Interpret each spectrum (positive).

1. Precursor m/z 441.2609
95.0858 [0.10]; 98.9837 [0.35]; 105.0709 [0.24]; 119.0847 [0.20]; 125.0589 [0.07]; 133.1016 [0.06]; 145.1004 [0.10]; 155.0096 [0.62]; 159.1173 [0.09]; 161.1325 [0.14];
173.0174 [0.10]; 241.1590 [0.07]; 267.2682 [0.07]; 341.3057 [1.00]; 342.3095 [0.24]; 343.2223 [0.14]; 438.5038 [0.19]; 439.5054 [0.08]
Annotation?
Fragments: 161.1325 C12H17+, 145.1004 C11H13+, 119.0847 C9H11+, 95.0858 C7H11+. Ion formula probably C25H38NaO5+. Retention 8.1 min.

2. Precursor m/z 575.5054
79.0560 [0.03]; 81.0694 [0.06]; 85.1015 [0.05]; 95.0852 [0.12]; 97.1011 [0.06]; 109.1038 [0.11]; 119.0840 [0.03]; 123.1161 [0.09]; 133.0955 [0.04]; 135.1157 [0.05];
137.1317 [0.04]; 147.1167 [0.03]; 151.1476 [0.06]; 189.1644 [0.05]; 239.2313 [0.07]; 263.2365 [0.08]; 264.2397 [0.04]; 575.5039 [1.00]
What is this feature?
Assigned ions: 263.2365 C18H31O+, 123.1161 C9H15+, 95.0852 C7H11+. Ion formula probably C37H67O4+. (p = 0.56). Retention 8.6 min.

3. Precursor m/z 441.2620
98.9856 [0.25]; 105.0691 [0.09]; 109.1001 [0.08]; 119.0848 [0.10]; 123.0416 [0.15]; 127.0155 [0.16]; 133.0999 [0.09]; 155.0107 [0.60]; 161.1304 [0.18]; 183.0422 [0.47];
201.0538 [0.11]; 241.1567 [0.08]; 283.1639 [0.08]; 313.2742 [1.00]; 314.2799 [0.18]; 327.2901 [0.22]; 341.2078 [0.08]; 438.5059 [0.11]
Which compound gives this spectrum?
Peaks explained: 313.2742 C19H37O3+, 155.0107 C3H8O5P+. [M+H]+ of C20H41O8P; a weak lead is CCCCCCCCCCCCCC(=O)OCC(O)COP(=O)(O)OCC(C)O or something close to it. (p = 0.51). Retention 7.8 min.
Candidates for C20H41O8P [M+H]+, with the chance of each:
- CCCCCCCCCCCCCCCC(=O)OC(COCO)COP(=O)(O)O 0.07
- CCCCCCCCCCCCCC(=O)OCC(O)COP(=O)(O)OCC(C)O 0.04
- none of these 0.89

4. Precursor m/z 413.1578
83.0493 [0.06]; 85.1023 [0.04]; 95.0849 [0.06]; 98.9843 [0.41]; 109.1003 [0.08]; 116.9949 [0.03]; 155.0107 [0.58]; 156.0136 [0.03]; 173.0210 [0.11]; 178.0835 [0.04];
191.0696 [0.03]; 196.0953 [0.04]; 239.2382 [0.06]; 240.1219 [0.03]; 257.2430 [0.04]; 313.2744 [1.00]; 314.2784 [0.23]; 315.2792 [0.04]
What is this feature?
Ion formula C21H26NaO7+; adduct and structure open. This ion alone may not settle the call. Some main peaks are unassigned, so the spectrum may be mixed. Retention 7.5 min.

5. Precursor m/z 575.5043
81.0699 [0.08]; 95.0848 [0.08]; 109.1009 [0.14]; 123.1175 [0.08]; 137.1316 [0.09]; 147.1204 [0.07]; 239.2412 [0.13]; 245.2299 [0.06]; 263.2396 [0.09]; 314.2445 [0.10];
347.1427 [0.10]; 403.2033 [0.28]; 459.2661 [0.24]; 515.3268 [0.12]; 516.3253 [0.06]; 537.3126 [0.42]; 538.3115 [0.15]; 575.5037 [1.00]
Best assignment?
Fragment formulas: 137.1316 C10H17+, 123.1175 C9H15+, 109.1009 C8H13+, 95.0848 C7H11+. Ion formula probably C37H67O4+. Some main peaks are unassigned, so the spectrum may be mixed. Retention 9.6 min.

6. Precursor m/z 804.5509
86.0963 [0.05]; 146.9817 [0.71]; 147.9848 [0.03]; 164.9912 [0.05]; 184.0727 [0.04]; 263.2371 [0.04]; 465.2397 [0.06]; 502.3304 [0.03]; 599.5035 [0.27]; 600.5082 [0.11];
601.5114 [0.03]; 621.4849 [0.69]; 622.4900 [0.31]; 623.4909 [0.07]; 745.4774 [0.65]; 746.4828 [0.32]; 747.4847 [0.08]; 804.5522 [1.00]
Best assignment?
Precursor loses C3H9N to 745.4774. Main product ions: 745.4774 C41H71NaO8P+, 599.5035 C39H67O4+, 465.2397 C25H38O6P+, 164.9912 C2H7NaO5P+, 146.9817 C2H5NaO4P+, 86.0963 C5H12N+. A weak lead: PC 36:4, C44H80NO8P, [M+Na]+. (p = 0.60). Retention 9.2 min.

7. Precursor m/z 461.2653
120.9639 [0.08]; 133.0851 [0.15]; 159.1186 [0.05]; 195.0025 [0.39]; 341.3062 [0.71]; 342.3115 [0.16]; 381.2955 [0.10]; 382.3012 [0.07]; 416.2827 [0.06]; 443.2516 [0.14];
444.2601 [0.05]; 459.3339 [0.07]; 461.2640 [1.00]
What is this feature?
Main product ions: 443.2516 C21H41NaO6P+, 195.0025 C3H9NaO6P+, 133.0851 C6H13O3+. Ion formula C21H43NaO7P+; adduct and structure open. Retention 8.1 min.

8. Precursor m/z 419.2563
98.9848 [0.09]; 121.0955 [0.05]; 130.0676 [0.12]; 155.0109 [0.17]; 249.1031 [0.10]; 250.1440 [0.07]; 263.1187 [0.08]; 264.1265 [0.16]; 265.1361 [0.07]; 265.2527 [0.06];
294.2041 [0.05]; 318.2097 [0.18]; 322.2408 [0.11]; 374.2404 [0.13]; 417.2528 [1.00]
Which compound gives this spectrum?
Ion formula C21H40O6P+; adduct and structure open. This scan alone may not settle the call. Some main peaks are unassigned, so the spectrum may be mixed. Retention 7.6 min.

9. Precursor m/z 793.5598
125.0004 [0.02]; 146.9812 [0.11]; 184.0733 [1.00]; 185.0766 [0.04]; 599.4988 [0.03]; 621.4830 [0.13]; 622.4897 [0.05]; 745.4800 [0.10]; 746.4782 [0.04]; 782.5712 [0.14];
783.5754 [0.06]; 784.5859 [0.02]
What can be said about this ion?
Ion formula probably C45H79NO8P+. The selected precursor is its M+1 isotope peak. (p = 0.51). Retention 9.3 min.

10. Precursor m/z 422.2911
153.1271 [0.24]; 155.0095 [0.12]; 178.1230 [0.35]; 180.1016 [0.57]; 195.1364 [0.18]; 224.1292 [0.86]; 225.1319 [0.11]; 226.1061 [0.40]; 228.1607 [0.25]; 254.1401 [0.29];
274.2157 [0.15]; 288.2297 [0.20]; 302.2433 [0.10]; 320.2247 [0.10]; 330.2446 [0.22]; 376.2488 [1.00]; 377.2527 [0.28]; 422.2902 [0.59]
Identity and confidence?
Precursor loses C2H6O to 376.2488. Ion formula probably C24H40NO5+. This scan alone may not settle the call. (p = 0.76). Retention 8.0 min.

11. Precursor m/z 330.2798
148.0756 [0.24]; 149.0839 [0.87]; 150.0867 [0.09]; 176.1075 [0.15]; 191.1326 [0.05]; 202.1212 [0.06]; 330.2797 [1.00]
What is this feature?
Formula candidates: C22H36NO+, score 0.89. Top candidate: [M+H]+ of C22H35NO. Assuming C22H36NO+: assigned ions: 176.1075 C11H14NO+, 148.0756 C9H10NO+. Retention 9.0 min.

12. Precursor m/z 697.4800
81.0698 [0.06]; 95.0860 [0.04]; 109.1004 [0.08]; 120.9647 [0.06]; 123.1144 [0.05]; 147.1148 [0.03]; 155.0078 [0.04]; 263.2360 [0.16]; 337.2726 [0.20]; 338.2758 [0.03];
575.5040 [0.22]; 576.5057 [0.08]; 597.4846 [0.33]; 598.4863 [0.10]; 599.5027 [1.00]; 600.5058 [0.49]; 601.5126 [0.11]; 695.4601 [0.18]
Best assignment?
Precursor loses H3PO4 to 599.5027. Main product ions: 599.5027 C39H67O4+, 597.4846 C39H65O4+. C39H70O8P+; most likely C39H69O8P as [M+H]+. No structure assigned. Class: Glycerophospholipids. (p = 0.89). Retention 9.5 min.

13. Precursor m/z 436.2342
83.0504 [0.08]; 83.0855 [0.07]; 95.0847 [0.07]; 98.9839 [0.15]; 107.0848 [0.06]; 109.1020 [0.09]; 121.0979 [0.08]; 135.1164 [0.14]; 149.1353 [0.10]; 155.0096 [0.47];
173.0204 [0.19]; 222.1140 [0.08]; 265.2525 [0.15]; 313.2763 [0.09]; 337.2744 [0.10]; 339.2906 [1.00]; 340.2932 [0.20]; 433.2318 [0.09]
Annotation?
Low-mass fragments fit 135.1164 C10H15+, 107.0848 C8H11+, 83.0855 C6H11+. Retention 7.6 min.

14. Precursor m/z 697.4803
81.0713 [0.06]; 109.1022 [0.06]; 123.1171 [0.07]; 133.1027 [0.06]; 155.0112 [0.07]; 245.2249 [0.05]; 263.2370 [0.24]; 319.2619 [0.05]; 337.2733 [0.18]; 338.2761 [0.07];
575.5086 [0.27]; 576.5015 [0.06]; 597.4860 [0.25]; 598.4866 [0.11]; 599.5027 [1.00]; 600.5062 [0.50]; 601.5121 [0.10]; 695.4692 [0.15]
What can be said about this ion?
Precursor loses H3PO4 to 599.5027. C39H70O8P+; most likely C39H69O8P as [M+H]+. No structure assigned. Class: Glycerophospholipids. This scan alone may not settle the call. (p = 0.91). Retention 9.5 min.

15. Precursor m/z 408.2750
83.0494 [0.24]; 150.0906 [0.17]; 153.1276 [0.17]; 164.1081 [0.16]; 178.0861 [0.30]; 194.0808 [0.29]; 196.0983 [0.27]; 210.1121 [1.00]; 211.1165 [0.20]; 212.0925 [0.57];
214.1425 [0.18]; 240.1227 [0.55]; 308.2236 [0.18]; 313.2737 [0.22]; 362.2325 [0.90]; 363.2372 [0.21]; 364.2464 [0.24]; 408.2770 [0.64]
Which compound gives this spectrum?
Precursor loses C2H6O to 362.2325. Formula candidates: C23H38NO5+, score 0.69. Assuming C23H38NO5+: fragments: 362.2325 C21H32NO4+, 210.1121 C11H16NO3+. Retention 7.6 min.

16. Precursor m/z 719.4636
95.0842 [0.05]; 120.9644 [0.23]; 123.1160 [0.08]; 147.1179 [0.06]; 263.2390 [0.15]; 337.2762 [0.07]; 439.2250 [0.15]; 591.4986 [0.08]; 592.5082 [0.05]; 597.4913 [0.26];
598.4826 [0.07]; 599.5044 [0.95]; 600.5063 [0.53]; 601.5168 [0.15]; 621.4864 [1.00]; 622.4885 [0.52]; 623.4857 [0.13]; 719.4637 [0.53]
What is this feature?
Precursor loses H3PO4 to 621.4864. Ion formula C39H69NaO8P+; adduct and structure open. This ion alone may not settle the call. Retention 9.0 min.

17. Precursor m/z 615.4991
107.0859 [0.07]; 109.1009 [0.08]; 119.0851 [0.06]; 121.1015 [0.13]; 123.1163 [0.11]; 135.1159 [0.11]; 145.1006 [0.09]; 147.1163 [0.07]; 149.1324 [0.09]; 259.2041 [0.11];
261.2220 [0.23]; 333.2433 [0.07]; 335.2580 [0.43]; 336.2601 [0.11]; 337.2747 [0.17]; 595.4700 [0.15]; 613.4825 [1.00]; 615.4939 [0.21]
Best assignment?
Assigned ions: 335.2580 C21H35O3+, 261.2220 C18H29O+. Ion formula C39H67O5+; adduct and structure open. Class: Glycerolipids. (p = 0.95). Retention 9.6 min.

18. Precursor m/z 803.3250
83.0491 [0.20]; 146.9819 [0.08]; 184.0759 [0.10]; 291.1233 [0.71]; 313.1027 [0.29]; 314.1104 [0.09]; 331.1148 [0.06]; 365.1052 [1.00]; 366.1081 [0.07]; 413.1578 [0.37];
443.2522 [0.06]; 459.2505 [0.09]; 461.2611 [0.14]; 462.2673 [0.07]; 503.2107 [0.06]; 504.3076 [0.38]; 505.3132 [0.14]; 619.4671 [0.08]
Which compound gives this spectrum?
Ion formula probably C42H52NaO14+. This scan alone may not settle the call. (p = 0.89). Retention 7.6 min.
Candidates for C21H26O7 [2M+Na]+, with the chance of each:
- CC=C(C)C(=O)OC(C)C(OC(=O)C(C)=CC)c1cc(OC)c2c(c1)OCO2 0.30
- none of these 0.70

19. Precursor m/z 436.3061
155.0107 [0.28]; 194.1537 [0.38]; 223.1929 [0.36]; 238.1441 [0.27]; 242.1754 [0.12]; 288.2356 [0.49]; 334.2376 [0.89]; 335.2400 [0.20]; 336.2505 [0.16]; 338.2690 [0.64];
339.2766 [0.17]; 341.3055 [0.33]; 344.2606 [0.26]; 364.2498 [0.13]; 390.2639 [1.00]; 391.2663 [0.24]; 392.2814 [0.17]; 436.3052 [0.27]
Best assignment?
Precursor loses C2H6O to 390.2639. Fragment formulas: 390.2639 C23H36NO4+, 338.2690 C20H36NO3+, 334.2376 C20H32NO3+, 242.1754 C13H24NO3+, 238.1441 C13H20NO3+, 194.1537 C12H20NO+. Ion formula probably C25H42NO5+. (p = 0.82). Retention 8.2 min.

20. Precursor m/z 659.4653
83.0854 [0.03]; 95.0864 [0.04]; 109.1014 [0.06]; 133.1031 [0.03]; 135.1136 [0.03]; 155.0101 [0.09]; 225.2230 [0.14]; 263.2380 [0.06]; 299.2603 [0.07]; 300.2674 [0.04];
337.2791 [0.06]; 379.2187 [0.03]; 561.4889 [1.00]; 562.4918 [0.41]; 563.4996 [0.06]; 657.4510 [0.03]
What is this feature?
Precursor loses H3PO4 to 561.4889. Low-mass fragments fit 109.1014 C8H13+. Retention 9.1 min.

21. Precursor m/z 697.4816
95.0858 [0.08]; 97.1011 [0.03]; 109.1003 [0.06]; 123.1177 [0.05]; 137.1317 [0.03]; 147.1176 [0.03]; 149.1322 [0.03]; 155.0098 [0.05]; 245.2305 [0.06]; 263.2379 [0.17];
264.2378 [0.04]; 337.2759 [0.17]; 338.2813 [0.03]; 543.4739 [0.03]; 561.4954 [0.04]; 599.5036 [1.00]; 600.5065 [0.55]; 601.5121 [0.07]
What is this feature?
Precursor loses H3PO4 to 599.5036. Low-mass fragments fit 95.0858 C7H11+. Retention 8.0 min.

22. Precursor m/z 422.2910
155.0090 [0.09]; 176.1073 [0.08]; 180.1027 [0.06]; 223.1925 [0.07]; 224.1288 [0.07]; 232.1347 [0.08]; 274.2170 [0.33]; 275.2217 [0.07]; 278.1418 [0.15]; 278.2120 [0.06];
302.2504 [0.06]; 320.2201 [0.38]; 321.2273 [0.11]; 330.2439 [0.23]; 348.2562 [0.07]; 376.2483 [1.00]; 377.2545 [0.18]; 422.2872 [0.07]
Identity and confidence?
Precursor loses C2H6O to 376.2483. Ion formula probably C24H40NO5+. (p = 0.77). Retention 7.9 min.

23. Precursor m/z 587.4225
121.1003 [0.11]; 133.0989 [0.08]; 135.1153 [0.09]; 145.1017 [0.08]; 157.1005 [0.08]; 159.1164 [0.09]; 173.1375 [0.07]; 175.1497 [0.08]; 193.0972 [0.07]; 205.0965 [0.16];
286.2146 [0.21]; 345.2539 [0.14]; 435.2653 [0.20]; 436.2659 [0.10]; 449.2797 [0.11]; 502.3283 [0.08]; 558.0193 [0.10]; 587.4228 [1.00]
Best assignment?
Low-mass fragments fit 159.1164 C12H15+, 157.1005 C12H13+, 145.1017 C11H13+, 121.1003 C9H13+. Retention 9.5 min.

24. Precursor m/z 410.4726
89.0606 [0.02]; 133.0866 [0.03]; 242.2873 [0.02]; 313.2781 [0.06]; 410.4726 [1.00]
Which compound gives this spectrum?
Ion formula probably C28H60N+. Retention 8.5 min.

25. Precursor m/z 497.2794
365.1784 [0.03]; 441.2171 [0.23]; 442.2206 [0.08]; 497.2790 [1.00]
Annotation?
Precursor loses C4H8 to 441.2171. C28H43NaO4P+; most likely C28H43O4P as [M+Na]+. No structure assigned. Class: Organic phosphoric acids and derivatives. This ion alone may not settle the call. (p = 0.84). Retention 8.2 min.

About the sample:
Source given for the study: food metagenome
Instrument: maXis
Study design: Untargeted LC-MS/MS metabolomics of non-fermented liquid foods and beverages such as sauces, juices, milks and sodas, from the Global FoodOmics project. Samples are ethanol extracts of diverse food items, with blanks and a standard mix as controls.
Extract: ethanol
Method: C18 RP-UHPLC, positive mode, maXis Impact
Material: Carrot_juice
Data set: GFOP - Food - Plate8 normalLQ
